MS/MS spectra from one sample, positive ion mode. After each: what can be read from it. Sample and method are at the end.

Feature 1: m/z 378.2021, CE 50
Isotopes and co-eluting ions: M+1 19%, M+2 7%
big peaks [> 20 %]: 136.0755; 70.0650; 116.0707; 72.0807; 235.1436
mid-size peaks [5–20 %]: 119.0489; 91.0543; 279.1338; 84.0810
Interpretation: Tentatively Tyr-Val-Pro, CC(C)C(NC(=O)C(N)Cc1ccc(O)cc1)C(=O)N1CCCC1C(=O)O or a related isomer (C19H27N3O5, [M+H]+). Class: Carboxylic acids and derivatives. (p = 0.52). tR 5.7 min.
Peak formulas, by exact mass: 70.0650 C4H8N+ | 72.0807 C4H10N+ | 84.0810 C5H10N+ | 91.0543 C7H7+ | 116.0707 C5H10NO2+ | 119.0489 C8H7O+ | 136.0755 C8H10NO+ | 235.1436 C13H19N2O2+ (loss of C6H9NO3) | 279.1338 C14H19N2O4+ (loss of C5H9NO)
Structure candidates for C19H27N3O5 [M+H]+, most likely first: Val-Tyr-Pro, CC(C)C(N)C(=O)NC(Cc1ccc(O)cc1)C(=O)N1CCCC1C(=O)O, p=0.27 | Tyr-Val-Pro, CC(C)C(NC(=O)C(N)Cc1ccc(O)cc1)C(=O)N1CCCC1C(=O)O, p=0.20 | something else, p=0.53

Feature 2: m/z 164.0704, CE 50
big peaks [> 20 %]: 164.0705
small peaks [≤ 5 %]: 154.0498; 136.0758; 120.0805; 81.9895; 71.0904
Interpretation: Ion formula probably C9H10NO2+. tR 5.6 min.

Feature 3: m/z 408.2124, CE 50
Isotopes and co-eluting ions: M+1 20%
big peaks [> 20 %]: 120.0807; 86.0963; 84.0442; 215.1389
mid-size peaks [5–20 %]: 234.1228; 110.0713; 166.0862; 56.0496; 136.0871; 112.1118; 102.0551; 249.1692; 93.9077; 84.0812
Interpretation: Tentatively Glu-Leu-Phe, CC(C)CC(NC(=O)C(N)CCC(=O)O)C(=O)NC(Cc1ccccc1)C(=O)O or a related isomer (C20H29N3O6, [M+H]+). Class: Polypeptides. (p = 0.52). tR 5.6 min.
Peak formulas, by exact mass: 56.0496 C3H6N+ | 84.0442 C4H6NO+ | 84.0812 C5H10N+ | 86.0963 C5H12N+ | 102.0551 C4H8NO2+ | 110.0713 C5H8N3+ | 112.1118 C7H14N+ | 120.0807 C8H10N+ | 136.0871 C7H10N3+ | 166.0862 C9H12NO2+ | 215.1389 C10H19N2O3+ (loss of C10H11NO3) | 234.1228 C12H16N3O2+ (loss of C8H14O4) | 249.1692 C12H25O5+ (loss of C8H5N3O)
Structure candidates for C20H29N3O6 [M+H]+, most likely first: Glu-Leu-Phe, CC(C)CC(NC(=O)C(N)CCC(=O)O)C(=O)NC(Cc1ccccc1)C(=O)O, p=0.09 | Glu-Ile-Phe, CCC(C)C(NC(=O)C(N)CCC(=O)O)C(=O)NC(Cc1ccccc1)C(=O)O, p=0.07 | something else, p=0.84

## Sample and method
Sample origin: Escherichia coli
Mass spectrometer: Thermo Orbitrap Exploris 240
Material: culture supernatant
Strain: clinical isolate
Treatment: untreated growth control
Time: 0 h
Data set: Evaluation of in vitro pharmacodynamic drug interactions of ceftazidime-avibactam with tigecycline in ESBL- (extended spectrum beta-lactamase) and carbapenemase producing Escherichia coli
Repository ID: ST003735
